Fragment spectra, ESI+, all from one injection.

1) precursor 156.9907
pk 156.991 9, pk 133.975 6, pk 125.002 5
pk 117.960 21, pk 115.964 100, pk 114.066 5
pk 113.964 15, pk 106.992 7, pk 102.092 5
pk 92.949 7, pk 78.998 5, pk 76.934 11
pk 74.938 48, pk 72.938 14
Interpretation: Reads as inorganic or metal-containing ion. A better scan would help confirm this. Estimated probability 0.78. RT = 3.0 min

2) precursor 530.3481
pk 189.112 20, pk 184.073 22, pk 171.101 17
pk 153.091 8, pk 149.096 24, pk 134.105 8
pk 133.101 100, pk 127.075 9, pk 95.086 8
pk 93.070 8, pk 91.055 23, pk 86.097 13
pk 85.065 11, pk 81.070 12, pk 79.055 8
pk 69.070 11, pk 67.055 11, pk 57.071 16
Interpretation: Ion C31H48NO6+, likely [M+NH4]+ of C31H44O6; structure open. Likely class: Benzene and substituted derivatives. A better scan would help confirm this. Estimated probability 0.83. RT = 3.1 min.
Peak formulas, by exact mass: 189.112 C9H17O4+; 184.073 C9H12O4+•; 171.101 C9H15O3+; 153.091 C9H13O2+; 149.096 C10H13O+; 133.101 C10H13+; 127.075 C7H11O2+; 95.086 C7H11+; 93.070 C7H9+; 91.055 C7H7+; 85.065 C5H9O+; 81.070 C6H9+; 79.055 C6H7+; 69.070 C5H9+; 67.055 C5H7+; 57.071 C4H9+

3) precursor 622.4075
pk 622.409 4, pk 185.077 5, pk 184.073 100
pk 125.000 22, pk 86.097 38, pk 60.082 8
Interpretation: Likely the lipid PC 23:1;O (C31H60NO9P, [M+H]+). Estimated probability 0.80. RT = 3.1 min.
Peak formulas, by exact mass: 622.409 C31H61NO9P+ (precursor); 184.073 C5H15NO4P+; 125.000 C2H6O4P+; 86.097 C5H12N+; 60.082 C3H10N+

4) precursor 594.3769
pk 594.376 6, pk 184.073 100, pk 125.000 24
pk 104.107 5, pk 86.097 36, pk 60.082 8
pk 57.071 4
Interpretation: Likely the lipid PC 21:1;O (C29H57NO9P, [M]+). Estimated probability 0.83. RT = 3.1 min.
Peak formulas, by exact mass: 594.376 C29H57NO9P+ (precursor); 184.073 C5H15NO4P+; 125.000 C2H6O4P+; 104.107 C5H14NO+; 86.097 C5H12N+; 60.082 C3H10N+; 57.071 C4H9+

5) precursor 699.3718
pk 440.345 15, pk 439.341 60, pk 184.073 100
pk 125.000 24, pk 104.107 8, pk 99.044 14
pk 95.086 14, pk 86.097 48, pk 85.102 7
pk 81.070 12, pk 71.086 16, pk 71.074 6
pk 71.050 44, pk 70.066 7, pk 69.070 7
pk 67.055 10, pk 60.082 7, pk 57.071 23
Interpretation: Fragments with one fitting formula: 104.107 C5H14NO+, 99.044 C5H7O2+, 95.086 C7H11+, 86.097 C5H12N+, 85.102 C6H13+, 81.070 C6H9+, 71.086 C5H11+, 71.050 C4H7O+, 70.066 C4H8N+, 69.070 C5H9+, 67.055 C5H7+, 60.082 C3H10N+, 57.071 C4H9+. Formula candidates: C41H49F2N4O4+, score 0.42; C38H50F3N4O5+, score 0.37. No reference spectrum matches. RT = 3.1 min

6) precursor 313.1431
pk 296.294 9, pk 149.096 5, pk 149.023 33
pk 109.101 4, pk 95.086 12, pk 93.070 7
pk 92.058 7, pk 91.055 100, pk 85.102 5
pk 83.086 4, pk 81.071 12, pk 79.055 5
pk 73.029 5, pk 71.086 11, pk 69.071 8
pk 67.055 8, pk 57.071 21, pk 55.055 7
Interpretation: Ion C19H21O4+, likely [M+H]+ of C19H20O4; structure open. Estimated probability 0.85. RT = 3.2 min.
Possible structures for C19H20O4 [M+H]+ (probability): Benzyl butyl phthalate, CCCCOC(=O)c1ccccc1C(=O)OCc1ccccc1 (20%); 2-(1-phenylpentoxycarbonyl)benzoic acid, CCCCC(OC(=O)c1ccccc1C(=O)O)c1ccccc1 (3%); something else (77%)
Peak formulas, by exact mass: 149.096 C10H13O+; 149.023 C8H5O3+; 109.101 C8H13+; 95.086 C7H11+; 93.070 C7H9+; 91.055 C7H7+; 85.102 C6H13+; 83.086 C6H11+; 81.071 C6H9+; 79.055 C6H7+; 73.029 C3H5O2+; 71.086 C5H11+; 69.071 C5H9+; 67.055 C5H7+; 57.071 C4H9+; 55.055 C4H7+

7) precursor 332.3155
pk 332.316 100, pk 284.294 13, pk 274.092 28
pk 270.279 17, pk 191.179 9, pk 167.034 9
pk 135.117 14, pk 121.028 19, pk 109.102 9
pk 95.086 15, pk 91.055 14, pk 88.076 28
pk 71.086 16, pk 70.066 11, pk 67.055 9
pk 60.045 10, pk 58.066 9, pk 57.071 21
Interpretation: Tentative composition C19H42NO3+. This spectrum alone may not be enough to confirm it. Estimated probability 0.72. RT = 3.2 min.
Peak formulas, by exact mass: 332.316 C19H42NO3+ (precursor); 270.279 C17H36NO+ loss of C2H6O2; 135.117 C10H15+; 109.102 C8H13+; 95.086 C7H11+; 91.055 C7H7+; 88.076 C4H10NO+; 71.086 C5H11+; 70.066 C4H8N+; 67.055 C5H7+; 60.045 C2H6NO+; 58.066 C3H8N+; 57.071 C4H9+

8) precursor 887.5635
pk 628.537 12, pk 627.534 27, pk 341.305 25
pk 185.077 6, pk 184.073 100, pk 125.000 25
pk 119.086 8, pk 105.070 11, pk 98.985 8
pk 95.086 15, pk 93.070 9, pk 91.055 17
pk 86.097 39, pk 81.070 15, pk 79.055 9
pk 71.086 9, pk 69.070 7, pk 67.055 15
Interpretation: Fragments with one fitting formula: 119.086 C9H11+, 105.070 C8H9+, 95.086 C7H11+, 93.070 C7H9+, 91.055 C7H7+, 86.097 C5H12N+, 81.070 C6H9+, 79.055 C6H7+, 71.086 C5H11+, 69.070 C5H9+, 67.055 C5H7+. Formula: undetermined. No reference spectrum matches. RT = 3.2 min

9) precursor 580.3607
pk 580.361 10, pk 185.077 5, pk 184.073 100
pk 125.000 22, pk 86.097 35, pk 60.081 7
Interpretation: Ion C28H55NO9P+, likely [M+H]+ of C28H54NO9P; structure open. Likely class: Glycerophospholipids. Estimated probability 0.81. RT = 3.2 min.
Peak formulas, by exact mass: 580.361 C28H55NO9P+ (precursor); 184.073 C5H15NO4P+; 125.000 C2H6O4P+; 86.097 C5H12N+; 60.081 C3H10N+

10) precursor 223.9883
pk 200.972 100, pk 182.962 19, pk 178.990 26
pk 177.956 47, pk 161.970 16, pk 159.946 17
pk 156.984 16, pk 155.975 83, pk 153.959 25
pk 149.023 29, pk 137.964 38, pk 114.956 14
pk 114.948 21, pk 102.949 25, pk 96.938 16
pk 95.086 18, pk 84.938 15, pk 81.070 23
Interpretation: Reads as inorganic or metal-containing ion. A better scan would help confirm this. Estimated probability 0.78. RT = 3.2 min

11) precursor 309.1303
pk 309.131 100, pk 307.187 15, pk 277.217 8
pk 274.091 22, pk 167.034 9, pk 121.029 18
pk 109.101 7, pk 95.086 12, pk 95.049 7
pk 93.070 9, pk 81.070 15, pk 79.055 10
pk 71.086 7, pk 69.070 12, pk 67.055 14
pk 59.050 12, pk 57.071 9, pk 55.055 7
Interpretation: Tentative composition C14H22NaO6+. This spectrum alone may not be enough to confirm it. Estimated probability 0.53. RT = 3.2 min.
Peak formulas, by exact mass: 309.131 C14H22NaO6+ (precursor); 167.034 C8H7O4+; 121.029 C7H5O2+; 109.101 C8H13+; 95.086 C7H11+; 95.049 C6H7O+; 93.070 C7H9+; 81.070 C6H9+; 79.055 C6H7+; 71.086 C5H11+; 69.070 C5H9+; 67.055 C5H7+; 59.050 C3H7O+; 57.071 C4H9+; 55.055 C4H7+

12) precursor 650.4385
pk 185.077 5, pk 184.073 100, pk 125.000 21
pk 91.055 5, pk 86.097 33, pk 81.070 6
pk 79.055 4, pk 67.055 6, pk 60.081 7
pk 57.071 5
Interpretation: Tentatively the lipid PC 25:1;O (C33H65NO9P, [M]+). Estimated probability 0.68. RT = 3.2 min.
Peak formulas, by exact mass: 184.073 C5H15NO4P+; 125.000 C2H6O4P+; 91.055 C7H7+; 86.097 C5H12N+; 81.070 C6H9+; 79.055 C6H7+; 67.055 C5H7+; 60.081 C3H10N+; 57.071 C4H9+

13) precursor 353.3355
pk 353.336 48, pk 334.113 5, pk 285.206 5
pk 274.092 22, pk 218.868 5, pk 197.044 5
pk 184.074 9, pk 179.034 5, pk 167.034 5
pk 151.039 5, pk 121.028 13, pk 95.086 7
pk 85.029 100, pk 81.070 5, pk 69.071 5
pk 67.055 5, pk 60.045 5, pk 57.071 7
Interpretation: Fragments with one fitting formula: 95.086 C7H11+, 85.029 C4H5O2+, 81.070 C6H9+, 67.055 C5H7+, 60.045 C2H6NO+, 57.071 C4H9+. Formula: undetermined. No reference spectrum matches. RT = 3.2 min

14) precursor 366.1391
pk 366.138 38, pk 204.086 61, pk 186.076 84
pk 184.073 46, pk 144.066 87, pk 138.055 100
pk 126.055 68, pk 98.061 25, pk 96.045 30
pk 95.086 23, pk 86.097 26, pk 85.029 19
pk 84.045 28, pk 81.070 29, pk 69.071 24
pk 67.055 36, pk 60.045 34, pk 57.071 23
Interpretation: Precursor loses C6H10O5 to 204.086, C6H12O6 to 186.076. Fragments with one fitting formula: 144.066 C6H10NO3+, 98.061 C5H8NO+, 96.045 C5H6NO+, 95.086 C7H11+, 86.097 C5H12N+, 85.029 C4H5O2+, 84.045 C4H6NO+, 81.070 C6H9+, 69.071 C5H9+, 67.055 C5H7+, 60.045 C2H6NO+, 57.071 C4H9+. Formula: undetermined. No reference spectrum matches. RT = 3.2 min

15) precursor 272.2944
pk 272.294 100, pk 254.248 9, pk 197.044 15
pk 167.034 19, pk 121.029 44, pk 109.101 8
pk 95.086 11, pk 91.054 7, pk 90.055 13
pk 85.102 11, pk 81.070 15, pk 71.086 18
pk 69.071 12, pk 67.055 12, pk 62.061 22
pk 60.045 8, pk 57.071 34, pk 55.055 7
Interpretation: Ion C17H38NO+, likely [M+H]+ of C17H37NO; structure open. Estimated probability 0.76. RT = 3.2 min.
Peak formulas, by exact mass: 272.294 C17H38NO+ (precursor); 109.101 C8H13+; 95.086 C7H11+; 85.102 C6H13+; 81.070 C6H9+; 71.086 C5H11+; 69.071 C5H9+; 67.055 C5H7+; 62.061 C2H8NO+; 60.045 C2H6NO+; 57.071 C4H9+; 55.055 C4H7+

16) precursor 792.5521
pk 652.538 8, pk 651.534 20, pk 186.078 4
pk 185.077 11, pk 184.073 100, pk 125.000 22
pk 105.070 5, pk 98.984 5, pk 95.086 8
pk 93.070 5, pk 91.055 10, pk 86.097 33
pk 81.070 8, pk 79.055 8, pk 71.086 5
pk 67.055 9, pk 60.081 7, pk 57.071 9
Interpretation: Tentative composition C45H79NO8P+. Estimated probability 0.85. RT = 3.2 min.
Peak formulas, by exact mass: 184.073 C5H15NO4P+; 125.000 C2H6O4P+; 105.070 C8H9+; 98.984 H4O4P+; 95.086 C7H11+; 93.070 C7H9+; 91.055 C7H7+; 86.097 C5H12N+; 81.070 C6H9+; 79.055 C6H7+; 71.086 C5H11+; 67.055 C5H7+; 60.081 C3H10N+; 57.071 C4H9+

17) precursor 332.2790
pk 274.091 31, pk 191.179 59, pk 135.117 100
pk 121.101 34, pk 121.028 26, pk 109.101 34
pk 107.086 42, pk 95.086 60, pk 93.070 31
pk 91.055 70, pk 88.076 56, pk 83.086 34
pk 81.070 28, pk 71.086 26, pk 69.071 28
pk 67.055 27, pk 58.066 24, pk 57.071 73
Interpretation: Tentative composition C18H38NO4+. Estimated probability 0.90. RT = 3.2 min.
Peak formulas, by exact mass: 135.117 C10H15+; 121.101 C9H13+; 109.101 C8H13+; 107.086 C8H11+; 95.086 C7H11+; 93.070 C7H9+; 91.055 C7H7+; 83.086 C6H11+; 81.070 C6H9+; 71.086 C5H11+; 69.071 C5H9+; 67.055 C5H7+; 57.071 C4H9+

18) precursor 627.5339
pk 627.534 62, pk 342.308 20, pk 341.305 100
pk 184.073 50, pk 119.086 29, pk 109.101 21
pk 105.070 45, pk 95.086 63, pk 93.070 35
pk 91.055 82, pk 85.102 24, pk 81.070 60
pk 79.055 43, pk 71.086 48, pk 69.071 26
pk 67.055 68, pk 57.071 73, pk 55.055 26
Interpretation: Fragments with one fitting formula: 119.086 C9H11+, 109.101 C8H13+, 105.070 C8H9+, 95.086 C7H11+, 93.070 C7H9+, 91.055 C7H7+, 85.102 C6H13+, 81.070 C6H9+, 79.055 C6H7+, 71.086 C5H11+, 69.071 C5H9+, 67.055 C5H7+, 57.071 C4H9+, 55.055 C4H7+. Formula: undetermined. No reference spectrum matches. RT = 3.3 min

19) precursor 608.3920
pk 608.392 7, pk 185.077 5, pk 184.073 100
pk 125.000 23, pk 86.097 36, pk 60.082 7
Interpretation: Tentatively the lipid PC 22:1;O (C30H58NO9P, [M+H]+). Estimated probability 0.72. RT = 3.3 min.
Peak formulas, by exact mass: 608.392 C30H59NO9P+ (precursor); 184.073 C5H15NO4P+; 125.000 C2H6O4P+; 86.097 C5H12N+; 60.082 C3H10N+

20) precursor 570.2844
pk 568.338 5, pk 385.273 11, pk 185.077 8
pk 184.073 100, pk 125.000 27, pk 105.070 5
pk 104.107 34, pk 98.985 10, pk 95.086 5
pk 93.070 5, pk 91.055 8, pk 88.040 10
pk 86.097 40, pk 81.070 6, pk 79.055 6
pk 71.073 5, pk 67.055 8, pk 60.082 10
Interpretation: Tentatively the lipid LPS 22:6 (C28H44NO9P, [M+H]+). A better scan would help confirm this. Estimated probability 0.67. RT = 3.3 min.
Peak formulas, by exact mass: 184.073 C5H15NO4P+; 125.000 C2H6O4P+; 105.070 C8H9+; 104.107 C5H14NO+; 98.985 H4O4P+; 95.086 C7H11+; 93.070 C7H9+; 91.055 C7H7+; 88.040 C3H6NO2+; 86.097 C5H12N+; 81.070 C6H9+; 79.055 C6H7+; 67.055 C5H7+; 60.082 C3H10N+

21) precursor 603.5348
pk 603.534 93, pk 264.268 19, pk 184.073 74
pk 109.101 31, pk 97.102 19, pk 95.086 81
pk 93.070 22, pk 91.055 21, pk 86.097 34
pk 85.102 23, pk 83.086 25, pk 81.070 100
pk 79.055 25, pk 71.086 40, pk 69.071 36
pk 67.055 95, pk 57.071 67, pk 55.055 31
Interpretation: Fragments with one fitting formula: 109.101 C8H13+, 97.102 C7H13+, 95.086 C7H11+, 93.070 C7H9+, 91.055 C7H7+, 86.097 C5H12N+, 85.102 C6H13+, 83.086 C6H11+, 81.070 C6H9+, 79.055 C6H7+, 71.086 C5H11+, 69.071 C5H9+, 67.055 C5H7+, 57.071 C4H9+, 55.055 C4H7+. Formula: undetermined. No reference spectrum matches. RT = 3.3 min

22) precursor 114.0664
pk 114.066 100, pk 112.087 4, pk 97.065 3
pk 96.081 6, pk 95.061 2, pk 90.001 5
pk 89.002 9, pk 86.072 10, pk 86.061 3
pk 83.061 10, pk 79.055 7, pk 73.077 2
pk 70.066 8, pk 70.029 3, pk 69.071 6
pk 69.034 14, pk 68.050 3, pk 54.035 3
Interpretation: Ion C4H8N3O+, likely [M+H]+ of C4H7N3O; structure open. RT = 3.3 min

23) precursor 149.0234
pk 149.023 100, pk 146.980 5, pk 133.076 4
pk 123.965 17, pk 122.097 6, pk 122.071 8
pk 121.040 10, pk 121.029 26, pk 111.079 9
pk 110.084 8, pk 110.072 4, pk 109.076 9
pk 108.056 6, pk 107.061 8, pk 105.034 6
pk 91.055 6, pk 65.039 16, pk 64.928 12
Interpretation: Composition C8H5O3+; not identified further. Possibly formed in the source. RT = 3.3 min

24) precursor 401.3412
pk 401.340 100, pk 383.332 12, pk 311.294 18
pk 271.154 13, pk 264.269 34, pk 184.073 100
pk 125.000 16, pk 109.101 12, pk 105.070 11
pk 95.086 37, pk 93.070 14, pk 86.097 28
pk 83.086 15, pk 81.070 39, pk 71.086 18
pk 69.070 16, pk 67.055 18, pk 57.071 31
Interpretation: Precursor loses H2O to 383.332. Fragments with one fitting formula: 109.101 C8H13+, 105.070 C8H9+, 95.086 C7H11+, 93.070 C7H9+, 86.097 C5H12N+, 83.086 C6H11+, 81.070 C6H9+, 71.086 C5H11+, 69.070 C5H9+, 67.055 C5H7+, 57.071 C4H9+. Formula: undetermined. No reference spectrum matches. RT = 3.3 min

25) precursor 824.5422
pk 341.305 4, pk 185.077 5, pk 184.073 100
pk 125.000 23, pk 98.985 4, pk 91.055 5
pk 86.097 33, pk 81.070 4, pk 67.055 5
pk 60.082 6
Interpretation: Tentative composition C45H79NO10P+. RT = 3.4 min.
Peak formulas, by exact mass: 341.305 C21H41O3+; 184.073 C5H15NO4P+; 125.000 C2H6O4P+; 98.985 H4O4P+; 91.055 C7H7+; 86.097 C5H12N+; 81.070 C6H9+; 67.055 C5H7+; 60.082 C3H10N+

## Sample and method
Organism: Mus musculus
Instrument: Q Exactive
Method: C8 column, positive mode, Q Exactive
Extract: methanol-water (1:1)
Latitude and longitude as deposited: 35.19 N, 97.44 W
Material: heart slices
Project: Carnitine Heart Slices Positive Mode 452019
